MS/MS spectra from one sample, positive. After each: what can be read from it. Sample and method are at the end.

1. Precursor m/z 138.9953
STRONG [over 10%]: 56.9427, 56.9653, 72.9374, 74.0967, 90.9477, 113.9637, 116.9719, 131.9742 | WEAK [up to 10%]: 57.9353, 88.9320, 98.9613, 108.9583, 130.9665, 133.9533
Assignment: Reads as inorganic or metal-containing ion. (p = 0.80). RT 724 s.

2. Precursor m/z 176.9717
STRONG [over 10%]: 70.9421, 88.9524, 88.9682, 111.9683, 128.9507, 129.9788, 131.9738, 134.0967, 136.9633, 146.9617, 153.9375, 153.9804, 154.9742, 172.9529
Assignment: Reads as inorganic or metal-containing ion. (p = 0.80). RT 725 s.

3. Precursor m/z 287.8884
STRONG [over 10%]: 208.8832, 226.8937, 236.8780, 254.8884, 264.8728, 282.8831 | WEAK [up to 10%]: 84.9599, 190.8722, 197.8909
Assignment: Reads as inorganic or metal-containing ion. (p = 0.80). RT 725 s.

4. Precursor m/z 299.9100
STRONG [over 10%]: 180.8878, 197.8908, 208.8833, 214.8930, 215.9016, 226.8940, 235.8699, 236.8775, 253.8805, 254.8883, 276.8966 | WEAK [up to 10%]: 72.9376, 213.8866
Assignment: Reads as inorganic or metal-containing ion. (p = 0.80). RT 726 s.

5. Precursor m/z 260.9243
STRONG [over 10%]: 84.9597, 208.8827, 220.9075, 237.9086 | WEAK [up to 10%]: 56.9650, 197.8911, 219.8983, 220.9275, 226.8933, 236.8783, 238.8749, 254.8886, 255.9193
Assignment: Reads as inorganic or metal-containing ion. (p = 0.80). RT 726 s.

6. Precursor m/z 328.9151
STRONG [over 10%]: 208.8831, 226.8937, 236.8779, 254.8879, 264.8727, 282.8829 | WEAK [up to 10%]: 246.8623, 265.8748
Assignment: Reads as inorganic or metal-containing ion. (p = 0.80). RT 726 s.

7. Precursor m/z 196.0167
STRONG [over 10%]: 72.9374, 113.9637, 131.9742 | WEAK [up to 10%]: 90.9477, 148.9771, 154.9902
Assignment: Reads as inorganic or metal-containing ion. (p = 0.80). RT 726 s.

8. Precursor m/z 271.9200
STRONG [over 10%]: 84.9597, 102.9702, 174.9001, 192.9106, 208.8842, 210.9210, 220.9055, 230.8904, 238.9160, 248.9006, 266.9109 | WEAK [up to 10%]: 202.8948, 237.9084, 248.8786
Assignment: Reads as inorganic or metal-containing ion. (p = 0.80). RT 727 s.

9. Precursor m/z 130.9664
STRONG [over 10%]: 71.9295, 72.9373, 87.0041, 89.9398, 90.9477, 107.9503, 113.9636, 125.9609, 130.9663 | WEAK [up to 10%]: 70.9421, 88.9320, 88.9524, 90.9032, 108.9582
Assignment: Reads as inorganic or metal-containing ion. (p = 0.80). RT 728 s.

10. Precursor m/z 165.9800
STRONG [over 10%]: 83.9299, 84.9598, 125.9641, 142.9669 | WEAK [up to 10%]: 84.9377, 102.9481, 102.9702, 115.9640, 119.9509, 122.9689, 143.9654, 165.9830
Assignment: Reads as inorganic or metal-containing ion. (p = 0.80). RT 728 s.

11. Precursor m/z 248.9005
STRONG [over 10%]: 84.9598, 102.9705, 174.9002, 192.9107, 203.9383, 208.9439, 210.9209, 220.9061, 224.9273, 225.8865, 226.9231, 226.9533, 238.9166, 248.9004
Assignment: Reads as inorganic or metal-containing ion. (p = 0.80). RT 728 s.

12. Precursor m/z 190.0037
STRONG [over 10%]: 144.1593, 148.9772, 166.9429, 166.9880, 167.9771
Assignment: Reads as inorganic or metal-containing ion. (p = 0.80). RT 729 s.

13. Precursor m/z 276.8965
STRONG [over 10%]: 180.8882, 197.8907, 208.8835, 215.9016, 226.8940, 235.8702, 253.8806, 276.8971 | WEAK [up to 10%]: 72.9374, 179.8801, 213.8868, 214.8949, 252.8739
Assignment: Reads as inorganic or metal-containing ion. (p = 0.80). RT 732 s.

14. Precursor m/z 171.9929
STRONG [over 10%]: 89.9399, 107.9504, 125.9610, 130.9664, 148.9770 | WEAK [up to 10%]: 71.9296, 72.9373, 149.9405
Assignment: Reads as inorganic or metal-containing ion. (p = 0.80). RT 734 s.

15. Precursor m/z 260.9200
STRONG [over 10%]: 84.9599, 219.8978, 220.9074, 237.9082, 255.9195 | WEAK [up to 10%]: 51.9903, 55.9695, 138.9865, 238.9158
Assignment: Reads as inorganic or metal-containing ion. (p = 0.80). RT 736 s.

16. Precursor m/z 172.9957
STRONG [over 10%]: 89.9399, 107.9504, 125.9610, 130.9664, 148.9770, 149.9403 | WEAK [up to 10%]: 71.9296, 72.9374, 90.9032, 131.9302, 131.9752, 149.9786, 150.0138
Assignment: Reads as inorganic or metal-containing ion. (p = 0.80). RT 738 s.

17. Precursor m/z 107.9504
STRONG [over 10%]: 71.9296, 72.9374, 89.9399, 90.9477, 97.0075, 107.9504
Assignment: Reads as inorganic or metal-containing ion. (p = 0.80). RT 749 s.

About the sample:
Species: Rattus
Mass spectrometer: Q Exactive
Preparation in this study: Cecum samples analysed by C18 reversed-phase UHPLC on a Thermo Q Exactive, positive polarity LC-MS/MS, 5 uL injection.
Material: cecum
Method: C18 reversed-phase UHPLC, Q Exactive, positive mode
Dataset: SEED - Rat Cecum
Tags: SEED, CMI, rat, cecum
MassIVE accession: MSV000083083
